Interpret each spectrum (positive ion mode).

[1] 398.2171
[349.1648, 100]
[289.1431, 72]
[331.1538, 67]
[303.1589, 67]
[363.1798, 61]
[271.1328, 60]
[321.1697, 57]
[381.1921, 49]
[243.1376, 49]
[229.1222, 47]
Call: Ion C20H32NO7+, likely [M+NH4]+ of C20H28O7; structure open. RT 523 s.

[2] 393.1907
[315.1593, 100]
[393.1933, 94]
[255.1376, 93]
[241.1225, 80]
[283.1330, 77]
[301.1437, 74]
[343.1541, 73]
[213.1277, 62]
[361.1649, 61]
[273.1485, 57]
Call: Ion C21H29O7+, likely [M+H]+ of C21H28O7; structure open. Estimated probability 0.87. RT 523 s.
Annotated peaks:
- 213.1277: C15H17O+
- 241.1225: C16H17O2+
- 273.1485: C17H21O3+
- 283.1330: C18H19O3+
- 301.1437: C18H21O4+ loss of C3H8O3
- 315.1593: C19H23O4+ loss of C2H6O3
- 343.1541: C20H23O5+ loss of CH6O2
- 361.1649: C20H25O6+ loss of CH4O
- 393.1933: precursor

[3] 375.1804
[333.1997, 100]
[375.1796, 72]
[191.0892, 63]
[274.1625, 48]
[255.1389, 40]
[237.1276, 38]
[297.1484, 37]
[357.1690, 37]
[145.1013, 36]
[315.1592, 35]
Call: Tentative composition C21H27O6+. Estimated probability 0.85. RT 529 s.
Annotated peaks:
- 145.1013: C11H13+
- 237.1276: C17H17O+
- 255.1389: C17H19O2+
- 315.1592: C19H23O4+ loss of C2H4O2
- 375.1796: precursor

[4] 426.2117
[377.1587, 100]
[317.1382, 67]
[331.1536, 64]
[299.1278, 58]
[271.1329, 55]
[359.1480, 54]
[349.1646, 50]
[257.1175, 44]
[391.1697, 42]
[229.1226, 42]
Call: Ion C21H32NO8+, likely [M+NH4]+ of C21H28O8; structure open. RT 530 s.

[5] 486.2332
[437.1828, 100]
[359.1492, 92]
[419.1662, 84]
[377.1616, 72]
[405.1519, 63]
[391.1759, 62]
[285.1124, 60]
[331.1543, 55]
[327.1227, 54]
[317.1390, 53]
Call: Ion C23H36NO10+, likely [M+NH4]+ of C23H32O10; structure open. RT 509 s.

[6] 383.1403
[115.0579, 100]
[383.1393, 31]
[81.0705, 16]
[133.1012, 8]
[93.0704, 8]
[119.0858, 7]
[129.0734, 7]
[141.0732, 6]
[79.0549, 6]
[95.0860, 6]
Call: Fragments with one fitting formula: 133.1012 C10H13+, 119.0858 C9H11+, 95.0860 C7H11+, 93.0704 C7H9+, 81.0705 C6H9+, 79.0549 C6H7+. RT 521 s.

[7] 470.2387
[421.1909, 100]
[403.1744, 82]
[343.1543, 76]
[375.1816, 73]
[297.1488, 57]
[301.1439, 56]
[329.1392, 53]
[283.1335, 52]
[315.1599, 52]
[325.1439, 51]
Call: Ion C23H36NO9+, likely [M+NH4]+ of C23H32O9; structure open. RT 530 s.

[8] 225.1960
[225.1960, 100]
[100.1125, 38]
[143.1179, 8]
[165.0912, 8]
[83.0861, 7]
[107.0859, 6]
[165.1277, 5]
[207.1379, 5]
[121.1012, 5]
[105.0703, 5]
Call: Likely Dicyclohexylurea, O=C(NC1CCCCC1)NC1CCCCC1 (C13H24N2O, [M+H]+). Estimated probability 0.70. RT 511 s.
Chance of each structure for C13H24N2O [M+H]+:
- Dicyclohexylurea, O=C(NC1CCCCC1)NC1CCCCC1 (70%)
- something else (30%)
Annotated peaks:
- 83.0861: C6H11+ (*C1CCCCC1)
- 100.1125: C6H14N+ (*NC1CCCCC1)
- 105.0703: C8H9+
- 107.0859: C8H11+
- 121.1012: C9H13+
- 143.1179: C7H15N2O+ (*NC(=O)NC1CCCCC1)
- 165.1277: C11H17O+ loss of C2H8N2
- 225.1960: precursor

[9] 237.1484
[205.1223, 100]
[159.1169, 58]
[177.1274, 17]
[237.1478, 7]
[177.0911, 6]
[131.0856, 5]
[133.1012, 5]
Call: Ion C14H21O3+, likely [M+H]+ of C14H20O3; structure open. Estimated probability 0.89. RT 526 s.
Annotated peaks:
- 131.0856: C10H11+
- 133.1012: C10H13+
- 159.1169: C12H15+ loss of C2H6O3
- 177.0911: C11H13O2+ loss of C3H8O
- 177.1274: C12H17O+ loss of C2H4O2
- 205.1223: C13H17O2+ loss of CH4O
- 237.1478: precursor

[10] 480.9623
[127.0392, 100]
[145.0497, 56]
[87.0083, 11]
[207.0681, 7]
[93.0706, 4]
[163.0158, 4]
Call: Fragments with one fitting formula: 145.0497 C6H9O4+, 127.0392 C6H7O3+, 87.0083 C3H3O3+. RT 498 s.

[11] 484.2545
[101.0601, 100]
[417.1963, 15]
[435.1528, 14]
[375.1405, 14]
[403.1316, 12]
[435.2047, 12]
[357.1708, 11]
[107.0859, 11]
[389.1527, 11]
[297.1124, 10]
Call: Ion C24H38NO9+, likely [M+NH4]+ of C24H34O9; structure open. This scan alone may not settle the call. Estimated probability 0.89. RT 527 s.
Annotated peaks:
- 101.0601: C5H9O2+
- 107.0859: C8H11+
- 357.1708: C21H25O5+

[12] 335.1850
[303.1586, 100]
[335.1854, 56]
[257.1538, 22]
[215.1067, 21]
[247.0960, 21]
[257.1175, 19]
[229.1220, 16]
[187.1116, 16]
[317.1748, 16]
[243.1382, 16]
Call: Composition C19H27O5+; not identified further. Estimated probability 1.00. RT 501 s.
Annotated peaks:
- 187.1116: C13H15O+
- 215.1067: C14H15O2+
- 229.1220: C15H17O2+
- 243.1382: C16H19O2+ loss of C3H8O3
- 257.1175: C16H17O3+ loss of C3H10O2
- 257.1538: C17H21O2+ loss of C2H6O3
- 317.1748: C19H25O4+ loss of H2O
- 335.1854: precursor

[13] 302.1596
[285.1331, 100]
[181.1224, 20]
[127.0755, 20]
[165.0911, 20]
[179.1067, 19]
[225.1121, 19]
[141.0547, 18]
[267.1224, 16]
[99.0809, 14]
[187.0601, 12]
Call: Ion C14H24NO6+, likely [M+NH4]+ of C14H20O6; structure open. Estimated probability 0.99. RT 531 s.
Annotated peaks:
- 99.0809: C6H11O+
- 127.0755: C7H11O2+
- 141.0547: C7H9O3+
- 165.0911: C10H13O2+
- 179.1067: C11H15O2+
- 181.1224: C11H17O2+
- 187.0601: C8H11O5+
- 225.1121: C12H17O4+ loss of C2H7NO2

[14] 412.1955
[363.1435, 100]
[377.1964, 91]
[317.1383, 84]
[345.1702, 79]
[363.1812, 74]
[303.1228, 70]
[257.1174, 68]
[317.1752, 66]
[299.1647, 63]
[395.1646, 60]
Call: Ion C20H30NO8+, likely [M+NH4]+ of C20H26O8; structure open. RT 499 s.

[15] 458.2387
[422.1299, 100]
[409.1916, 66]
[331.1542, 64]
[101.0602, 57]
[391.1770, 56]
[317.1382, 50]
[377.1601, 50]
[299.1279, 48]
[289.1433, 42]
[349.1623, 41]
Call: Ion C22H36NO9+, likely [M+NH4]+ of C22H32O9; structure open. RT 534 s.

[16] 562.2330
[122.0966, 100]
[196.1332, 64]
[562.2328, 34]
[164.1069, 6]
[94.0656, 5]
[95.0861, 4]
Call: Fragments with one fitting formula: 122.0966 C8H12N+, 94.0656 C6H8N+. Tentative formulas, best first: C34H32N3O5+ (score 0.28, explains 94%). RT 499 s.

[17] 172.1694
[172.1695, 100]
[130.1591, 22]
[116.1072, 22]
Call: Ion C10H22NO+, likely [M+H]+ of C10H21NO; structure open. Class: Carboxylic acids and derivatives. Estimated probability 0.99. RT 503 s.
Chance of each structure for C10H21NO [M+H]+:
- N,N-Dibutylacetamide, CCCCN(CCCC)C(C)=O (39%)
- something else (61%)
Annotated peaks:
- 116.1072: C6H14NO+ loss of C4H8
- 130.1591: C8H20N+ loss of C2H2O
- 172.1695: precursor

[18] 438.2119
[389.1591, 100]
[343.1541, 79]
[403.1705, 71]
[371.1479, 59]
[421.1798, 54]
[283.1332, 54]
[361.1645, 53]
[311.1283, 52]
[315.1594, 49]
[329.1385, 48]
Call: Ion C22H32NO8+, likely [M+NH4]+ of C22H28O8; structure open. Estimated probability 0.97. RT 495 s.
Annotated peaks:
- 311.1283: C19H19O4+
- 315.1594: C19H23O4+
- 329.1385: C19H21O5+
- 343.1541: C20H23O5+ loss of C2H9NO3

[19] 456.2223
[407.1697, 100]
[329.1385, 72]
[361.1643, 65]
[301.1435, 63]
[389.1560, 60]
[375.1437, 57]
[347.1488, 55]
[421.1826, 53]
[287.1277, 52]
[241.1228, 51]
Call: Composition C22H34NO9+; not identified further. RT 507 s.

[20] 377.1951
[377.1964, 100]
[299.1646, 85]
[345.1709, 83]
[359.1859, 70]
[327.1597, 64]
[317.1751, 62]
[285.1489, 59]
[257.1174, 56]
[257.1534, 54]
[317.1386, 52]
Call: Ion C21H29O6+, likely [M+H]+ of C21H28O6; structure open. Estimated probability 0.89. RT 514 s.
Annotated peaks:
- 257.1174: C16H17O3+
- 285.1489: C18H21O3+ loss of C3H8O3
- 299.1646: C19H23O3+ loss of C2H6O3
- 317.1386: C18H21O5+ loss of C3H8O
- 317.1751: C19H25O4+ loss of C2H4O2
- 327.1597: C20H23O4+ loss of CH6O2
- 345.1709: C20H25O5+ loss of CH4O
- 359.1859: C21H27O5+ loss of H2O
- 377.1964: precursor

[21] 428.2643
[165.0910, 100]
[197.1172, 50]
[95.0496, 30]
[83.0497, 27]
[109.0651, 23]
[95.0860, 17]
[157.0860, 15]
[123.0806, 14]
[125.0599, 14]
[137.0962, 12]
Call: Ion C22H38NO7+, likely [M+H]+ of C22H37NO7; structure open. Estimated probability 0.89. RT 508 s.
Annotated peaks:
- 83.0497: C5H7O+
- 95.0496: C6H7O+
- 95.0860: C7H11+
- 109.0651: C7H9O+
- 123.0806: C8H11O+
- 125.0599: C7H9O2+
- 137.0962: C9H13O+
- 157.0860: C8H13O3+
- 165.0910: C10H13O2+
- 197.1172: C11H17O3+

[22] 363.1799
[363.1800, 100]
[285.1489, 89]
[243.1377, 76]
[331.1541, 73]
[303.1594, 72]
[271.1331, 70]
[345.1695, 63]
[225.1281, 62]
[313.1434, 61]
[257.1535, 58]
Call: Ion C20H27O6+, likely [M+H]+ of C20H26O6; structure open. Estimated probability 0.89. RT 526 s.
Annotated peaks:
- 225.1281: C16H17O+
- 243.1377: C16H19O2+
- 257.1535: C17H21O2+
- 271.1331: C17H19O3+ loss of C3H8O3
- 285.1489: C18H21O3+ loss of C2H6O3
- 303.1594: C18H23O4+ loss of C2H4O2
- 313.1434: C19H21O4+ loss of CH6O2
- 331.1541: C19H23O5+ loss of CH4O
- 363.1800: precursor

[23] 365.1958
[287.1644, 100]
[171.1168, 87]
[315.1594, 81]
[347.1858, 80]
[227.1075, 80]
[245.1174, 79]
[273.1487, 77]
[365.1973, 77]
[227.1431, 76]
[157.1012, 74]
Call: Ion C20H29O6+, likely [M+H]+ of C20H28O6; structure open. Estimated probability 0.88. RT 532 s.
Annotated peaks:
- 157.1012: C12H13+
- 171.1168: C13H15+
- 227.1431: C16H19O+
- 245.1174: C15H17O3+
- 273.1487: C17H21O3+ loss of C3H8O3
- 287.1644: C18H23O3+ loss of C2H6O3
- 315.1594: C19H23O4+ loss of CH6O2
- 347.1858: C20H27O5+ loss of H2O
- 365.1973: precursor

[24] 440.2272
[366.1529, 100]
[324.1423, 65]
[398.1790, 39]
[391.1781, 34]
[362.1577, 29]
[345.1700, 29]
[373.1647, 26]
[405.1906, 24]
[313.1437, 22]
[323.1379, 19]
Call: Ion C22H34NO8+, likely [M+NH4]+ of C22H30O8; structure open. RT 506 s.

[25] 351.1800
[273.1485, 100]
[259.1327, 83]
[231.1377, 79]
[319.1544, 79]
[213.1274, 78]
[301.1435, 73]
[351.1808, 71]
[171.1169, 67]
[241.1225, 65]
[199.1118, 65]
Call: Ion C19H27O6+, likely [M+H]+ of C19H26O6; structure open. Estimated probability 0.87. RT 515 s.
Annotated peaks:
- 171.1169: C13H15+
- 199.1118: C14H15O+
- 213.1274: C15H17O+
- 231.1377: C15H19O2+
- 241.1225: C16H17O2+
- 259.1327: C16H19O3+ loss of C3H8O3
- 273.1485: C17H21O3+ loss of C2H6O3
- 301.1435: C18H21O4+ loss of CH6O2
- 319.1544: C18H23O5+ loss of CH4O
- 351.1808: precursor

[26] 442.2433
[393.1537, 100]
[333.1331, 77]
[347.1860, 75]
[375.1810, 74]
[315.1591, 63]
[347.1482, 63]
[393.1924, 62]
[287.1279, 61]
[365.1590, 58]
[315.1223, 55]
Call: Ion C22H36NO8+, likely [M+NH4]+ of C22H32O8; structure open. RT 506 s.

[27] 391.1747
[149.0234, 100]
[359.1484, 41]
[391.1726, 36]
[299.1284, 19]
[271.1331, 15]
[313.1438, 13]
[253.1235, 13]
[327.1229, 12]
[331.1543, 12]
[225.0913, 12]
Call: Ion C21H27O7+, likely [M+H]+ of C21H26O7; structure open. Estimated probability 0.83. RT 516 s.
Annotated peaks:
- 149.0234: C8H5O3+
- 225.0913: C15H13O2+
- 253.1235: C17H17O2+
- 271.1331: C17H19O3+
- 299.1284: C18H19O4+ loss of C3H8O3
- 313.1438: C19H21O4+ loss of C2H6O3
- 327.1229: C19H19O5+ loss of C2H8O2
- 331.1543: C19H23O5+ loss of C2H4O2
- 391.1726: precursor

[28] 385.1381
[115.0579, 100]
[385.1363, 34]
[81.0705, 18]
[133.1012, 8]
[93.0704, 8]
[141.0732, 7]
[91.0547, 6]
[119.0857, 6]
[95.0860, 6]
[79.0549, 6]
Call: Fragments with one fitting formula: 133.1012 C10H13+, 119.0857 C9H11+, 95.0860 C7H11+, 93.0704 C7H9+, 91.0547 C7H7+, 81.0705 C6H9+, 79.0549 C6H7+. RT 521 s.

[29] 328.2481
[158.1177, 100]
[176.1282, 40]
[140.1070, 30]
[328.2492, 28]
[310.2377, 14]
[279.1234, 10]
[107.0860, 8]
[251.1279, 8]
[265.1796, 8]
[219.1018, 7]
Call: Likely CC(C)CC1NC(=O)CCCCCCCC(C)OC(=O)CC1O or a close isomer (C18H33NO4, [M+H]+). Estimated probability 0.76. RT 535 s.
Annotated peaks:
- 107.0860: C8H11+
- 140.1070: C8H14NO+
- 158.1177: C8H16NO2+
- 176.1282: C8H18NO3+
- 310.2377: C18H32NO3+ loss of H2O
- 328.2492: precursor

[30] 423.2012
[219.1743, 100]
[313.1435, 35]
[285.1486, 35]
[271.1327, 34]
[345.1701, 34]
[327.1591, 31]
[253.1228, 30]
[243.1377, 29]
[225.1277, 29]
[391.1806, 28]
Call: Ion C22H31O8+, likely [M+H]+ of C22H30O8; structure open. Estimated probability 0.86. RT 504 s.
Annotated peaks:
- 219.1743: C15H23O+
- 225.1277: C16H17O+
- 285.1486: C18H21O3+
- 313.1435: C19H21O4+
- 345.1701: C20H25O5+ loss of C2H6O3

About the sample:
Source given for the study: environmental samples
Acquired on: Q Exactive
Study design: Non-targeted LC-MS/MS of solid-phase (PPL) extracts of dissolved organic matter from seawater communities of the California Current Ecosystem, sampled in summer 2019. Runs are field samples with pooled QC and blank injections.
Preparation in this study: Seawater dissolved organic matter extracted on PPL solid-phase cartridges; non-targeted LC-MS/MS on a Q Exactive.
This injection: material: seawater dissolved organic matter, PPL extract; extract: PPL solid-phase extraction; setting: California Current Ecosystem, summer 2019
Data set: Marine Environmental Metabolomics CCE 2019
